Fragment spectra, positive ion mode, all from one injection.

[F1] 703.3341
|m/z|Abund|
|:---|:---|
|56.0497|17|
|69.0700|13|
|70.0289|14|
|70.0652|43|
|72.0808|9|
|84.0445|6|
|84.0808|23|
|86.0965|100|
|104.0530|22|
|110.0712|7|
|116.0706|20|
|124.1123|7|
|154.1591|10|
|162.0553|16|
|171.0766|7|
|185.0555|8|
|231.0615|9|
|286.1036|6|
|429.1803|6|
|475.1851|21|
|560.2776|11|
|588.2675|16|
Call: By mass alone: 171.0766 C7H11N2O3+, 154.1591 C10H20N+, 124.1123 C8H14N+, 116.0706 C5H10NO2+, 110.0712 C5H8N3+, 86.0965 C5H12N+, 84.0808 C5H10N+, 84.0445 C4H6NO+, 72.0808 C4H10N+, 70.0652 C4H8N+, 70.0289 C3H4NO+, 69.0700 C5H9+, 56.0497 C3H6N+. Often a marker: 86.0965 (leucine or isoleucine immonium), 84.0808 (lysine or pipecolate immonium), 70.0652 (proline immonium); isomers are possible. Ranked ion formulas (unconfirmed): C39H51N4O4S2+, score 0.12. Observed at 4.2 min.

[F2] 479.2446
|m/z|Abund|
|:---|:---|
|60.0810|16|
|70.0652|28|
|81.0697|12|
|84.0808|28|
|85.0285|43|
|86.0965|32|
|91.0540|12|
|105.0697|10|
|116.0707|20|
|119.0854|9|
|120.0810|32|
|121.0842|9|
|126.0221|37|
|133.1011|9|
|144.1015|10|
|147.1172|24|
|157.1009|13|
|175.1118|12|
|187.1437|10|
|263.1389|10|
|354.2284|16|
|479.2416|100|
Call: By mass alone: 157.1009 C12H13+, 147.1172 C11H15+, 133.1011 C10H13+, 120.0810 C8H10N+, 119.0854 C9H11+, 116.0707 C5H10NO2+, 105.0697 C8H9+, 91.0540 C7H7+, 86.0965 C5H12N+, 85.0285 C4H5O2+, 84.0808 C5H10N+, 81.0697 C6H9+, 70.0652 C4H8N+, 60.0810 C3H10N+. Often a marker: 120.0810 (phenylalanine immonium), 91.0540 (benzyl or tropylium), 86.0965 (leucine or isoleucine immonium); isomers are possible. Observed at 4.2 min.

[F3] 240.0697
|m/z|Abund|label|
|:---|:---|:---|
|59.0494|13|C3H7O+|
|69.0700|8|C5H9+|
|83.0128|31|C4H3O2+|
|93.0701|8|C7H9+|
|94.0651|10|C6H8N+|
|101.0056|8|C4H5OS+|
|103.0212|10|C4H7OS+|
|103.0754|13|C5H11O2+|
|110.0602|15|C6H8NO+|
|118.0651|13|C8H8N+|
|120.0809|81|C8H10N+|
|126.0552|39|C6H8NO2+|
|131.0166|27|C5H7O2S+|
|134.0963|9|C9H12N+|
|146.0602|11|C9H8NO+|
|164.0707|100|C9H10NO2+|
|166.0686|9|C9H12NS+|
|192.0658|12|C10H10NO3+|
|194.0810|9|C10H12NO3+|
|194.1179|11||
|212.0741|33|C10H14NO2S+|
|240.0686|42|C11H14NO3S+ (precursor)|
Call: Ion formula probably C11H14NO3S+. Estimated probability 0.58. Observed at 4.2 min.
Chance of each structure for C11H13NO3S [M+H]+: CSCCC1C(=O)OCc2ccc(C=O)n21 10% | something else 90%

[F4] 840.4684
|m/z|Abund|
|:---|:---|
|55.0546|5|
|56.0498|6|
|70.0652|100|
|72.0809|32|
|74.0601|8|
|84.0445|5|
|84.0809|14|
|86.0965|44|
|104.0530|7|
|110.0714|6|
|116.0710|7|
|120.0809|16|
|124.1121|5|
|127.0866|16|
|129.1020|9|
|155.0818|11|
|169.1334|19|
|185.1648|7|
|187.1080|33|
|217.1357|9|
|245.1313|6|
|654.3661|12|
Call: By mass alone: 169.1334 C9H17N2O+, 155.0818 C7H11N2O2+, 127.0866 C6H11N2O+, 120.0809 C8H10N+, 116.0710 C5H10NO2+, 110.0714 C5H8N3+, 86.0965 C5H12N+, 84.0809 C5H10N+, 74.0601 C3H8NO+, 72.0809 C4H10N+, 70.0652 C4H8N+, 56.0498 C3H6N+. Often a marker: 120.0809 (phenylalanine immonium), 86.0965 (leucine or isoleucine immonium), 70.0652 (proline immonium); isomers are possible. Observed at 4.2 min.

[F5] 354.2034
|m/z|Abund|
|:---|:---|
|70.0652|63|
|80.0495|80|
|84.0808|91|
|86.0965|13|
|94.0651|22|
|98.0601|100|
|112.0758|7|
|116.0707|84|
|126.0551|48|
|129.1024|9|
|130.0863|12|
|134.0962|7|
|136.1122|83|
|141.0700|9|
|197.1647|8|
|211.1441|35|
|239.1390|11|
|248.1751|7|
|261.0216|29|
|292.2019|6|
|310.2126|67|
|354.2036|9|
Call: Precursor loses CO2 to 310.2126. Ranked ion formulas (unconfirmed): C17H28N3O5+, score 0.79. Top candidate: [M+H]+ of C17H27N3O5. Assuming C17H28N3O5+: assigned ions: 310.2126 C16H28N3O3+, 292.2019 C16H26N3O2+, 248.1751 C14H22N3O+, 239.1390 C12H19N2O3+, 211.1441 C11H19N2O2+, 197.1647 C11H21N2O+, 141.0700 C11H9+, 136.1122 C9H14N+, 134.0962 C9H12N+, 130.0863 C6H12NO2+, 129.1024 C6H13N2O+, 126.0551 C6H8NO2+, 116.0707 C5H10NO2+, 112.0758 C6H10NO+, 98.0601 C5H8NO+, 94.0651 C6H8N+, 86.0965 C5H12N+, 84.0808 C5H10N+, 80.0495 C5H6N+, 70.0652 C4H8N+. Observed at 4.3 min.

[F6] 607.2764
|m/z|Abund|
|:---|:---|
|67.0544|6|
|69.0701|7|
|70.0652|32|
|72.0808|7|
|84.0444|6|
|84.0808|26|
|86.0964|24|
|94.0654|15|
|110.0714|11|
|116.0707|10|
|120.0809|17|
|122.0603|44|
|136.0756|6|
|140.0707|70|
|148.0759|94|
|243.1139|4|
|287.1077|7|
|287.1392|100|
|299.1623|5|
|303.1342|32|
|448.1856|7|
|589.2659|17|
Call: Precursor loses H2O to 589.2659. By mass alone: 140.0707 C7H10NO2+, 136.0756 C8H10NO+, 122.0603 C7H8NO+, 120.0809 C8H10N+, 116.0707 C5H10NO2+, 110.0714 C5H8N3+, 94.0654 C6H8N+, 86.0964 C5H12N+, 84.0808 C5H10N+, 84.0444 C4H6NO+, 72.0808 C4H10N+, 70.0652 C4H8N+, 69.0701 C5H9+, 67.0544 C5H7+. Often a marker: 120.0809 (phenylalanine immonium), 86.0964 (leucine or isoleucine immonium), 84.0808 (lysine or pipecolate immonium); isomers are possible. Ranked ion formulas (unconfirmed): C32H39N4O8+, score 0.12. Observed at 4.3 min.

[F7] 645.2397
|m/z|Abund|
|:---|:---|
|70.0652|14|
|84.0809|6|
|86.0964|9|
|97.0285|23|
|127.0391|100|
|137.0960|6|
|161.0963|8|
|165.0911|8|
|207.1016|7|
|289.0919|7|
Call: By mass alone: 137.0960 C9H13O+, 127.0391 C6H7O3+, 97.0285 C5H5O2+, 86.0964 C5H12N+, 84.0809 C5H10N+, 70.0652 C4H8N+. Observed at 4.3 min.

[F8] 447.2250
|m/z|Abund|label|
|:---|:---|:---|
|70.0652|40|C4H8N+|
|84.0809|56|C5H10N+|
|86.0965|79|C5H12N+|
|102.0549|39|C4H8NO2+|
|114.0551|15|C5H8NO2+|
|120.0810|17|C8H10N+|
|130.0651|15|C9H8N+|
|132.0809|20|C9H10N+|
|146.0601|25|C9H8NO+|
|157.0609|21|C6H9N2O3+|
|158.0841|21|C10H10N2+•|
|159.0917|43|C10H11N2+|
|169.0761|31|C11H9N2+|
|170.1179|38|C9H16NO2+|
|188.0708|43|C11H10NO2+|
|205.0976|28|C11H13N2O2+|
|215.1392|100|C10H19N2O3+|
|226.1222|41|C15H16NO+|
|227.1257|16||
|243.1335|32|C11H19N2O4+|
|288.1344|52|C15H18N3O3+|
|316.1304|20|C16H18N3O4+|
Call: Likely Neogen, CCC(C)C(N)C(=O)NC(CCC(=O)O)C(=O)NC(Cc1c[nH]c2ccccc12)C(=O)O or a close isomer (C22H30N4O6, [M+H]+). Estimated probability 0.83. Observed at 4.4 min.
Chance of each structure for C22H30N4O6 [M+H]+: Neogen, CCC(C)C(N)C(=O)NC(CCC(=O)O)C(=O)NC(Cc1c[nH]c2ccccc12)C(=O)O 9% | CC(C)CC(N)C(=O)NC(CCC(=O)O)C(=O)NC(Cc1c[nH]c2ccccc12)C(=O)O 5% | something else 86%

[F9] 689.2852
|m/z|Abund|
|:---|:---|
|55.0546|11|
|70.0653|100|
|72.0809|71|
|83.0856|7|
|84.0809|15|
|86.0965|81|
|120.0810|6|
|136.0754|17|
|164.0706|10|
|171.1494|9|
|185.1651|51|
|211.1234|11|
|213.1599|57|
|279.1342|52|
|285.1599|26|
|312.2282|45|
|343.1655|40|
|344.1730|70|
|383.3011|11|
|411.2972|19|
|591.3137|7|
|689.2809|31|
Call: By mass alone: 171.1494 C9H19N2O+, 120.0810 C8H10N+, 86.0965 C5H12N+, 84.0809 C5H10N+, 83.0856 C6H11+, 72.0809 C4H10N+, 70.0653 C4H8N+, 55.0546 C4H7+. Often a marker: 86.0965 (leucine or isoleucine immonium), 70.0653 (proline immonium); isomers are possible. Ranked ion formulas (unconfirmed): C24H45N6O17+, score 0.11. Observed at 4.4 min.

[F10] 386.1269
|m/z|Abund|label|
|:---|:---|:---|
|56.0498|48|C3H6N+|
|61.0108|14|C2H5S+|
|70.0651|19|C4H8N+|
|72.0808|46|C4H10N+|
|84.0809|35|C5H10N+|
|86.0966|17|C5H12N+|
|104.0529|66|C4H10NS+|
|107.0492|58|C7H7O+|
|116.0711|14|C5H10NO2+|
|121.0650|16|C8H9O+|
|133.0319|48|C5H9O2S+|
|135.0807|14|C9H11O+|
|149.0600|11|C9H9O2+|
|150.0584|92|C5H12NO2S+|
|163.0754|25|C10H11O2+|
|191.0701|34|C11H11O3+|
|209.0810|100|C11H13O4+|
|219.0646|17|C12H11O4+|
|220.1333|34|C13H18NO2+|
|237.1598|25||
|238.1624|11||
|292.1172|14|C15H18NO5+|
Call: Ion C17H24NO7S+, likely [M+H]+ of C17H23NO7S; structure open. Estimated probability 0.78. Observed at 4.4 min.

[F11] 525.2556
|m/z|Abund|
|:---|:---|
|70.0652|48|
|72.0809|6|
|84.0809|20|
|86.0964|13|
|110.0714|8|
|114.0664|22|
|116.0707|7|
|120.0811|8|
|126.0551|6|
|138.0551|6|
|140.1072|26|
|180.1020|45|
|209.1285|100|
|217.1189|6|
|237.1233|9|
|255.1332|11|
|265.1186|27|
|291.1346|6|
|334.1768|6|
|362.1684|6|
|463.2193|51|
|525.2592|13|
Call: By mass alone: 140.1072 C8H14NO+, 138.0551 C7H8NO2+, 126.0551 C6H8NO2+, 120.0811 C8H10N+, 116.0707 C5H10NO2+, 114.0664 C4H8N3O+, 110.0714 C5H8N3+, 86.0964 C5H12N+, 84.0809 C5H10N+, 72.0809 C4H10N+, 70.0652 C4H8N+. Often a marker: 84.0809 (lysine or pipecolate immonium), 70.0652 (proline immonium); isomers are possible. Ranked ion formulas (unconfirmed): C24H37N4O9+, score 0.09. Observed at 4.4 min.

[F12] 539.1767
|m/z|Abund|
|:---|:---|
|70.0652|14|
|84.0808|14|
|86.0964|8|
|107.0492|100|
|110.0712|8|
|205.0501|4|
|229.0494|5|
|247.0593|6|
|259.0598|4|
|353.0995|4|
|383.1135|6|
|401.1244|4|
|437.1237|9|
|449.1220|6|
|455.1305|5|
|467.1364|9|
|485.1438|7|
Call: By mass alone: 110.0712 C5H8N3+, 107.0492 C7H7O+, 86.0964 C5H12N+, 84.0808 C5H10N+, 70.0652 C4H8N+. Observed at 4.5 min.

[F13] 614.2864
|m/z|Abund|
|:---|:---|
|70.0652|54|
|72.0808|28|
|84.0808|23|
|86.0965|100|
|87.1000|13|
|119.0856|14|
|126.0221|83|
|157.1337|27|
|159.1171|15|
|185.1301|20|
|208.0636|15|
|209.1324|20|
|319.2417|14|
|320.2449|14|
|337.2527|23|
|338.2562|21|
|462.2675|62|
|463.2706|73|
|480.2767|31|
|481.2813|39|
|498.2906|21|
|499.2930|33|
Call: [M+NH4]+ of C26H45NO10S2; a weak lead is 3-Sulfocholyltaurine, CC(CCC(=O)NCCS(=O)(=O)O)C1CCC2C3C(O)CC4CC(OS(=O)(=O)O)CCC4(C)C3CC(O)C12C or something close to it. What was isolated is the M+1 isotope of that ion. Estimated probability 0.52. Observed at 4.5 min.

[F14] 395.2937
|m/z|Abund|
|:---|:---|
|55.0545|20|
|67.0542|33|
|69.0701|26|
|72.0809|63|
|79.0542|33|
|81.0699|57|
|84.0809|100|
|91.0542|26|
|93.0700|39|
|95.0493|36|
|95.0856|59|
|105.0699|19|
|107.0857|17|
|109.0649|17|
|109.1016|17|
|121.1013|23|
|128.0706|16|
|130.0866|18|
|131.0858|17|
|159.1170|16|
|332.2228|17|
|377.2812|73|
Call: By mass alone: 159.1170 C12H15+, 131.0858 C10H11+, 130.0866 C6H12NO2+, 128.0706 C6H10NO2+, 121.1013 C9H13+, 109.1016 C8H13+, 109.0649 C7H9O+, 107.0857 C8H11+, 105.0699 C8H9+, 95.0856 C7H11+, 95.0493 C6H7O+, 93.0700 C7H9+, 91.0542 C7H7+, 84.0809 C5H10N+, 81.0699 C6H9+, 79.0542 C6H7+, 72.0809 C4H10N+, 69.0701 C5H9+, 67.0542 C5H7+, 55.0545 C4H7+. Often a marker: 91.0542 (benzyl or tropylium), 84.0809 (lysine or pipecolate immonium); isomers are possible. Observed at 4.5 min.

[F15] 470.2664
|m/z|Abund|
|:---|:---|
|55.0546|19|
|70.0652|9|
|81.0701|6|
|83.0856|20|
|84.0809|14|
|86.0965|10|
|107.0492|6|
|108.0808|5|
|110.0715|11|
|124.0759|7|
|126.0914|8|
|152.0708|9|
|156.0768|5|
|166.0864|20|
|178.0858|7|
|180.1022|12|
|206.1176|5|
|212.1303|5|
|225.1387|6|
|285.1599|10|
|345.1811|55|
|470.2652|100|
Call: By mass alone: 156.0768 C6H10N3O2+, 152.0708 C8H10NO2+, 126.0914 C7H12NO+, 124.0759 C7H10NO+, 110.0715 C5H8N3+, 108.0808 C7H10N+, 107.0492 C7H7O+, 86.0965 C5H12N+, 84.0809 C5H10N+, 83.0856 C6H11+, 81.0701 C6H9+, 70.0652 C4H8N+, 55.0546 C4H7+. Often a marker: 110.0715 (histidine immonium), 86.0965 (leucine or isoleucine immonium), 84.0809 (lysine or pipecolate immonium); isomers are possible. Ranked ion formulas (unconfirmed): C26H36N3O5+, score 0.12. Observed at 4.5 min.

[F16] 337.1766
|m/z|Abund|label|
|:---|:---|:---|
|124.0759|20|C7H10NO+|
|136.0759|53|C8H10NO+|
|164.0707|100|C9H10NO2+|
|182.0814|81|C9H12NO3+|
Call: Ion formula probably C17H25N2O5+. This ion alone may not settle the call. Estimated probability 0.84. Observed at 4.5 min.

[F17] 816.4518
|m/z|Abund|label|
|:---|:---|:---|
|70.0652|100|C4H8N+|
|72.0808|15|C4H10N+|
|84.0808|5|C5H10N+|
|86.0966|8|C5H12N+|
|116.0706|5|C5H10NO2+|
|119.0494|4|C8H7O+|
|136.0759|55|C8H10NO+|
|169.1335|20|C9H17N2O+|
|197.1286|7|C10H17N2O2+|
|229.1548|49|C11H21N2O3+|
|265.1182|10|C13H17N2O4+|
|293.1145|12||
|392.1822|6||
|425.2769|13|C21H37N4O5+|
|489.2343|7||
|588.3007|9||
Call: Ion C40H62N7O11+, likely [M+H]+ of C40H61N7O11; structure open. Estimated probability 0.89. Observed at 4.6 min.

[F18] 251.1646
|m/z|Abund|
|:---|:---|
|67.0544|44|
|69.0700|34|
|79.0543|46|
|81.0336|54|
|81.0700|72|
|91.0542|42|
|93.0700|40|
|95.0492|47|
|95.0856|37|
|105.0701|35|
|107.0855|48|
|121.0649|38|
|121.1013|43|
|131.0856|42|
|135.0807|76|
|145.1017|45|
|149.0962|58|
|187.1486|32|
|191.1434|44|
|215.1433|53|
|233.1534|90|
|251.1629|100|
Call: Precursor loses H2O to 233.1534, 2 H2O to 215.1433, C2H4O2 to 191.1434, CH2O2 + H2O to 187.1486. By mass alone: 149.0962 C10H13O+, 145.1017 C11H13+, 135.0807 C9H11O+, 131.0856 C10H11+, 121.1013 C9H13+, 121.0649 C8H9O+, 107.0855 C8H11+, 105.0701 C8H9+, 95.0856 C7H11+, 95.0492 C6H7O+, 93.0700 C7H9+, 91.0542 C7H7+, 81.0700 C6H9+, 81.0336 C5H5O+, 79.0543 C6H7+, 69.0700 C5H9+, 67.0544 C5H7+. Often a marker: 91.0542 (benzyl or tropylium); isomers are possible. Observed at 4.7 min.

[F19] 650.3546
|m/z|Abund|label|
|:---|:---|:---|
|70.0653|31|C4H8N+|
|72.0809|11|C4H10N+|
|84.0807|21|C5H10N+|
|85.0282|7|C4H5O2+|
|86.0965|36|C5H12N+|
|100.0761|11|C5H10NO+|
|104.1074|10|C5H14NO+|
|110.0713|10|C5H8N3+|
|116.0706|8|C5H10NO2+|
|120.0807|12|C8H10N+|
|130.0866|7|C6H12NO2+|
|132.0809|7|C9H10N+|
|134.0965|9|C9H12N+|
|136.0761|9|C8H10NO+|
|211.1237|13|C14H15N2+|
|225.1390|27|C15H17N2+|
|283.1449|14|C17H19N2O2+|
|285.1586|14|C15H19N5O+•|
|342.1814|12|C19H24N3O3+|
|400.1860|36|C21H26N3O5+|
|401.1936|67|C21H27N3O5+•|
|650.3551|100|C35H48N5O7+ (precursor)|
Call: Ion formula probably C35H48N5O7+. Estimated probability 0.56. Observed at 4.7 min.

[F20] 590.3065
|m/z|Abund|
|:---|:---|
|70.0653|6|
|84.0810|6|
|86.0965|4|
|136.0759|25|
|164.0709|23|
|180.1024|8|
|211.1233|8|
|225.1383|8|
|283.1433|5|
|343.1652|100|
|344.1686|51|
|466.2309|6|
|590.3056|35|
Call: [M+H]+ of C33H40N4O6; best candidate, uncertain: C=CC1=C(C)C(CC2=NC(=Cc3[nH]c(CC4NC(=O)C(C)=C4CC)c(C)c3CCC(=O)O)C(CCC(=O)O)=C2C)NC1=O. Class: Tetrapyrroles and derivatives. What was isolated is the M+1 isotope of that ion. Estimated probability 0.54. Observed at 4.7 min.

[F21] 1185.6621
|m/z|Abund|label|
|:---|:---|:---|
|65.9260|4||
|70.0652|6|C4H8N+|
|136.0762|7|C8H10NO+|
|164.0704|8|C9H10NO2+|
|211.1233|8|C14H15N2+|
|212.1313|6||
|225.1388|8|C15H17N2+|
|270.1364|5||
|271.1437|9|C16H19N2O2+|
|285.1600|36|C17H21N2O2+|
|343.1653|49|C19H23N2O4+|
|344.1729|100|C17H22N5O3+|
|345.1789|5||
|468.2493|6||
|593.3336|90||
Call: Ion formula probably C66H89N8O12+. This ion alone may not settle the call. Estimated probability 0.73. Observed at 4.7 min.

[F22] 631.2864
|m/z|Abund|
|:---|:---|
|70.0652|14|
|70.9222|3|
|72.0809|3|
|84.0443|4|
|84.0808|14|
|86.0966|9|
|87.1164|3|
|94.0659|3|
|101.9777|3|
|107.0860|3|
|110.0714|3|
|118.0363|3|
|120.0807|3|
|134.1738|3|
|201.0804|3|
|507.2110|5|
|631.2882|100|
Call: By mass alone: 120.0807 C8H10N+, 110.0714 C5H8N3+, 107.0860 C8H11+, 87.1164 C6H15+, 86.0966 C5H12N+, 84.0808 C5H10N+, 84.0443 C4H6NO+, 72.0809 C4H10N+, 70.0652 C4H8N+. Often a marker: 120.0807 (phenylalanine immonium), 110.0714 (histidine immonium), 86.0966 (leucine or isoleucine immonium); isomers are possible. Observed at 4.7 min.

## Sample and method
Sample origin: Mus musculus
Instrument: Q Exactive
Strain: C57BL/6J
Method: Q Exactive
Material: feces
Project: Hyperglycemic Gut Antibiotic Resilience
